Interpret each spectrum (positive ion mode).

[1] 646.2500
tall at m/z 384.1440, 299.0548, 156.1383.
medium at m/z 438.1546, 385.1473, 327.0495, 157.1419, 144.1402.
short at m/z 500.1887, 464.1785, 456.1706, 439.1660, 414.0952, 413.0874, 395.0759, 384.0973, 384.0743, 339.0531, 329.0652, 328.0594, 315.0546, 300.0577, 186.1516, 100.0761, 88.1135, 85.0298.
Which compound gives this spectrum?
Low-mass fragments fit 156.1383 C9H18NO+, 100.0761 C5H10NO+. tR 2.9 min.

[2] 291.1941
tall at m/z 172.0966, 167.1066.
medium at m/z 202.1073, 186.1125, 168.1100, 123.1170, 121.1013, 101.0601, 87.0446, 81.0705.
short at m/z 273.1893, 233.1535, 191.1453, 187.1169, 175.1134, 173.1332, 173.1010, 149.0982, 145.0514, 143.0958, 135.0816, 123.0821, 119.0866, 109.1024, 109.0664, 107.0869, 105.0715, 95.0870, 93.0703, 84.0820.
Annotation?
Ion formula probably C18H27O3+. This scan alone may not settle the call. tR 3.5 min.
Annotated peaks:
  233.1535 = C15H21O2+ loss of C3H6O
  167.1066 = C10H15O2+
  123.1170 = C9H15+
  121.1013 = C9H13+
  101.0601 = C5H9O2+
  93.0703 = C7H9+
  87.0446 = C4H7O2+
  81.0705 = C6H9+

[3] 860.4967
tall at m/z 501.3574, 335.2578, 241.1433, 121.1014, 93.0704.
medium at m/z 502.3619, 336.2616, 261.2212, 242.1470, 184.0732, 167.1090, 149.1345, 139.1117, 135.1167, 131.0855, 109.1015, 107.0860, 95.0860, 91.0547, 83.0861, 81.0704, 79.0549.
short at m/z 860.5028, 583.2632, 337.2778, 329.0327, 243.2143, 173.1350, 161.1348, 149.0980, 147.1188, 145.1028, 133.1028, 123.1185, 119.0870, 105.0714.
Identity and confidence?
Low-mass fragments fit 139.1117 C9H15O+, 135.1167 C10H15+, 131.0855 C10H11+, 121.1014 C9H13+, 109.1015 C8H13+, 107.0860 C8H11+, 95.0860 C7H11+, 93.0704 C7H9+, 91.0547 C7H7+, 83.0861 C6H11+, 81.0704 C6H9+, 79.0549 C6H7+. tR 5.3 min.

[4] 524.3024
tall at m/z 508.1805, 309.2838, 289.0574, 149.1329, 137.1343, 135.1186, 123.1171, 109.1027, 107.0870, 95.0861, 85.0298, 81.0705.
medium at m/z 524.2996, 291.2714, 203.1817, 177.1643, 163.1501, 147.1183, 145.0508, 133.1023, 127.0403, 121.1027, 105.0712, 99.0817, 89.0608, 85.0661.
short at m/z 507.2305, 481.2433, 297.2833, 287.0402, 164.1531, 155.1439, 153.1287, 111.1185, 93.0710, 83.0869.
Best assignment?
Low-mass fragments fit 149.1329 C11H17+, 145.0508 C7H5N4+, 123.1171 C9H15+, 95.0861 C7H11+, 81.0705 C6H9+. tR 3.0 min.

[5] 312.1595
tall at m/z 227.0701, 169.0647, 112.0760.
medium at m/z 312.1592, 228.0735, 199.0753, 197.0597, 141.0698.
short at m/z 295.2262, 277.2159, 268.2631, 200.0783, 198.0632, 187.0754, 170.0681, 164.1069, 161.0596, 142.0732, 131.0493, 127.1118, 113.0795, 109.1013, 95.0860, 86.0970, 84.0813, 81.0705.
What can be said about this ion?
Likely Piperettine, O=C(C=CC=CC=Cc1ccc2c(c1)OCO2)N1CCCCC1 (C19H21NO3, [M+H]+). Class: Benzodioxoles. tR 5.0 min.
Annotated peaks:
  312.1592 = C19H22NO3+ precursor
  227.0701 = C14H11O3+ (piece *C(=O)C=CC=CC=Cc1ccc2c(c1)OCO2)
  199.0753 = C13H11O2+ (piece *C=CC=CC=Cc1ccc2c(c1)OCO2)
  197.0597 = C13H9O2+
  169.0647 = C12H9O+
  164.1069 = C10H14NO+ (piece *C=CC=CC(=O)N1CCCCC1)
  161.0596 = C10H9O2+
  141.0698 = C11H9+
  131.0493 = C9H7O+
  127.1118 = C8H15O+
  112.0760 = C6H10NO+ (piece *C(=O)N1CCCCC1)
  86.0970 = C5H12N+ (piece *N1CCCCC1)
  84.0813 = C5H10N+ tetrahydropyridinium (piperidine type)
Chance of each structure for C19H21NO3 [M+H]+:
  Piperettine, O=C(C=CC=CC=Cc1ccc2c(c1)OCO2)N1CCCCC1 (72%)
  other (28%)

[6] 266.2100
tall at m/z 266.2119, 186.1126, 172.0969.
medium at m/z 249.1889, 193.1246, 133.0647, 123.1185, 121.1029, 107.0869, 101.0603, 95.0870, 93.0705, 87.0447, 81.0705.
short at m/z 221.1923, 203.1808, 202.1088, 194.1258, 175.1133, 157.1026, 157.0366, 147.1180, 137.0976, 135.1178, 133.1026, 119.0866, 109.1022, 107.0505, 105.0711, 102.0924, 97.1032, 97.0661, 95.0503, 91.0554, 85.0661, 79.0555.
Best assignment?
Low-mass fragments fit 101.0603 C5H9O2+, 87.0447 C4H7O2+. tR 4.7 min.

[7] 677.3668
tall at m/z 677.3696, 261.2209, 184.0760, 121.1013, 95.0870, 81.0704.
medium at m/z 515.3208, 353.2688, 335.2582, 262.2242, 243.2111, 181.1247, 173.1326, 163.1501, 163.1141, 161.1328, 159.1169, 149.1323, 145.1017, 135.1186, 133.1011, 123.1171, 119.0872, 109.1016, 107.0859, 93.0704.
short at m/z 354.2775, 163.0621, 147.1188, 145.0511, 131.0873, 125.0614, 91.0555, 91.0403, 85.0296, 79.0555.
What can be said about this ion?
Low-mass fragments fit 173.1326 C13H17+, 161.1328 C12H17+, 159.1169 C12H15+, 149.1323 C11H17+, 145.1017 C11H13+, 145.0511 C7H5N4+, 133.1011 C10H13+, 123.1171 C9H15+, 121.1013 C9H13+, 109.1016 C8H13+, 107.0859 C8H11+, 93.0704 C7H9+, 81.0704 C6H9+. tR 5.1 min.

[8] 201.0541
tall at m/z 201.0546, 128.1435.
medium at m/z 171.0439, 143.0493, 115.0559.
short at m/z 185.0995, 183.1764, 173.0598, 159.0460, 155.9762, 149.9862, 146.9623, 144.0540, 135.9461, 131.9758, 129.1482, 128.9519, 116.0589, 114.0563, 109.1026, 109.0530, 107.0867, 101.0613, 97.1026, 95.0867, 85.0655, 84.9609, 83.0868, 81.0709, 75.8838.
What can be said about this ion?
Composition C12H9O3+; not identified further. tR 4.7 min.

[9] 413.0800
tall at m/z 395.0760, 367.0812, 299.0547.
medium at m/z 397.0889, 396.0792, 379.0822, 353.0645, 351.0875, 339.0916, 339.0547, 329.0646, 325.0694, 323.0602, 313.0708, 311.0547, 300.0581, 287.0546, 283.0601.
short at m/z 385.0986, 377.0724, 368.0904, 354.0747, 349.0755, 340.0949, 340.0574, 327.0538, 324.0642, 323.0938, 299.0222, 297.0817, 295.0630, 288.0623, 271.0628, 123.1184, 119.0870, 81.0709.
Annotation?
Likely iron adduct ion: FeC13H27NO8S+. tR 3.0 min.

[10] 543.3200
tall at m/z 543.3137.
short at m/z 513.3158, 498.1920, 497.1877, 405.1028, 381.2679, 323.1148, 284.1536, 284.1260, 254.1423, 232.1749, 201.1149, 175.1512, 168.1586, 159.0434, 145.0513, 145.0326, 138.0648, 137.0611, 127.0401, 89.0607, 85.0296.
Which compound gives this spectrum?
Neutral losses: C6H10O5 to 381.2679. Low-mass fragments fit 145.0513 C7H5N4+. tR 3.2 min.

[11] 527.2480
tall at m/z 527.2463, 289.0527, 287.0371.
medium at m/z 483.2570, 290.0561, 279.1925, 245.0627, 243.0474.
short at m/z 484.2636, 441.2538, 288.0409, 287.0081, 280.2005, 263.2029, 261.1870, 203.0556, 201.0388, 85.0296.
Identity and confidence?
Ion C24H40NaO11+, likely [M+Na]+ of C24H40O11; structure open. tR 3.1 min.
Annotated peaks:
  527.2463 = C24H40NaO11+ precursor
  483.2570 = C23H40NaO9+ loss of CO2
  289.0527 = C9H14NaO9+
  287.0371 = C9H12NaO9+
  279.1925 = C15H28NaO3+
  245.0627 = C8H14NaO7+
  243.0474 = C8H12NaO7+

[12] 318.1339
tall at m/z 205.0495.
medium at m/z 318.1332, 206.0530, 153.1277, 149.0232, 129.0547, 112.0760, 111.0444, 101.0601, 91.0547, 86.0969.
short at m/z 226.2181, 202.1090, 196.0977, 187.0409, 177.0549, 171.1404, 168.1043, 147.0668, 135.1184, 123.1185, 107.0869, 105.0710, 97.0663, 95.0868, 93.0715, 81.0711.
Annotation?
Tentatively Piperodione, O=C(CCC(=O)c1ccc2c(c1)OCO2)C(=O)N1CCCCC1 (C17H19NO5, [M+H]+). tR 4.3 min.
Annotated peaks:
  318.1332 = C17H20NO5+ precursor
  205.0495 = C11H9O4+
  196.0977 = C10H14NO3+
  177.0549 = C10H9O3+
  149.0232 = C8H5O3+
  129.0547 = C6H9O3+
  112.0760 = C6H10NO+
  111.0444 = C6H7O2+
  101.0601 = C5H9O2+
  91.0547 = C7H7+
  86.0969 = C5H12N+
Chance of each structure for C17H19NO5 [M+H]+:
  Piperodione, O=C(CCC(=O)c1ccc2c(c1)OCO2)C(=O)N1CCCCC1 (69%)
  other (31%)

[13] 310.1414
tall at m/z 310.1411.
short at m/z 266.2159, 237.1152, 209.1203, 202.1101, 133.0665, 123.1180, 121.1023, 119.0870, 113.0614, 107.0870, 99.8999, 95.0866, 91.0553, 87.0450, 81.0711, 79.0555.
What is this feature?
Composition C17H21NNaO3+; not identified further. Another ion of the same compound would help confirm this. tR 4.6 min.

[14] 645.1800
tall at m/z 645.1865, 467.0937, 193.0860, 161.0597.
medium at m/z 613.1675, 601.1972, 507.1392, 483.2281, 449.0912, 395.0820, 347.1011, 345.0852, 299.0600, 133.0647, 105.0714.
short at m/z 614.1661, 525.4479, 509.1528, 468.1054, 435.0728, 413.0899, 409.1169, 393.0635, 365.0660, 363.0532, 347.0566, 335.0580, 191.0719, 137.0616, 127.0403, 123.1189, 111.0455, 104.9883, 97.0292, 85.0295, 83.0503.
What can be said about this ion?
Ion C29H34NaO15+, likely [M+Na]+ of C29H34O15; structure open. This scan alone may not settle the call. tR 3.3 min.
Annotated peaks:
  645.1865 = C29H34NaO15+ precursor
  509.1528 = C20H29O15+
  467.0937 = C22H20NaO10+
  449.0912 = C15H22NaO14+
  413.0899 = C12H22NaO14+
  395.0820 = C14H19O13+
  393.0635 = C12H18NaO13+
  365.0660 = C20H13O7+
  363.0532 = C11H16NaO12+
  347.0566 = C20H11O6+
  335.0580 = C10H16NaO11+
  299.0600 = C7H16NaO11+
  193.0860 = C11H13O3+
  161.0597 = C10H9O2+
  133.0647 = C9H9O+
  97.0292 = C5H5O2+
  85.0295 = C4H5O2+

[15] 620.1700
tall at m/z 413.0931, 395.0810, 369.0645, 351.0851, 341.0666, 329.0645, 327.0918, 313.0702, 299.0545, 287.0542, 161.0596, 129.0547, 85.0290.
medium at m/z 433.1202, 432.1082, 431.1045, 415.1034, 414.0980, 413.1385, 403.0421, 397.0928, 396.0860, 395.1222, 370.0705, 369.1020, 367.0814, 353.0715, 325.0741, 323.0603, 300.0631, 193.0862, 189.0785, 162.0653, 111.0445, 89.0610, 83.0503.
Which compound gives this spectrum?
Low-mass fragments fit 129.0547 C6H9O3+, 111.0445 C6H7O2+, 85.0290 C4H5O2+. Tentative formulas, best first: C25H31N3NaO14+ (100% of fragment height); C31H30N3O9S+ (100% of fragment height). tR 3.1 min.

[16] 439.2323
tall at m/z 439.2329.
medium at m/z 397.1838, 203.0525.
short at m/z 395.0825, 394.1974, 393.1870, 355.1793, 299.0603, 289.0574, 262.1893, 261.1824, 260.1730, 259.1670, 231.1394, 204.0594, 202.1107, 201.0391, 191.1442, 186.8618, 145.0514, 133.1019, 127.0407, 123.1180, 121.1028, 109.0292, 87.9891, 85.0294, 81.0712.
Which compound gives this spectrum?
Ion formula probably C21H36NaO8+. This scan alone may not settle the call. tR 3.0 min.
Annotated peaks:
  439.2329 = C21H36NaO8+ precursor
  397.1838 = C18H30NaO8+ loss of C3H6
  261.1824 = C15H26NaO2+
  259.1670 = C15H24NaO2+
  203.0525 = C6H12NaO6+
  201.0391 = C8H9O6+
  191.1442 = C13H19O+
  133.1019 = C10H13+
  109.0292 = C6H5O2+
  85.0294 = C4H5O2+

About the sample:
Sample origin: Zea mays
Mass spectrometer: Q-Exactive
Sample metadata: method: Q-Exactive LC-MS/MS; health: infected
Project: 3D-Maize I
Keywords: Maize, Metabolomics, LC-MS/MS
Repository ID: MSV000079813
